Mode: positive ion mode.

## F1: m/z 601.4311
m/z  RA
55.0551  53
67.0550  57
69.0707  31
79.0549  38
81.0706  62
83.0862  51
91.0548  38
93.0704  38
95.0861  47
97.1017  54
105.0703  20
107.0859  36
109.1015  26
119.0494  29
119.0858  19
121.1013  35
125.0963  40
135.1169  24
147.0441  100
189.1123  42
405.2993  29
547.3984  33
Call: Best ion formula, uncertain: C33H61O9+. Estimated probability 0.58. Collision energy 27.5.
Assigned peaks: 55.0551: C4H7+; 67.0550: C5H7+; 69.0707: C5H9+; 79.0549: C6H7+; 81.0706: C6H9+; 83.0862: C6H11+; 91.0548: C7H7+; 93.0704: C7H9+; 95.0861: C7H11+; 97.1017: C7H13+; 105.0703: C8H9+; 107.0859: C8H11+; 109.1015: C8H13+; 119.0494: C8H7O+; 119.0858: C9H11+; 121.1013: C9H13+; 125.0963: C8H13O+; 135.1169: C10H15+; 147.0441: C9H7O2+; 189.1123: C9H17O4+; 547.3984: C33H55O6+ loss of 3 H2O

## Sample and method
Study organism: Callistemon rigidus
Acquired on: Q Exactive
Data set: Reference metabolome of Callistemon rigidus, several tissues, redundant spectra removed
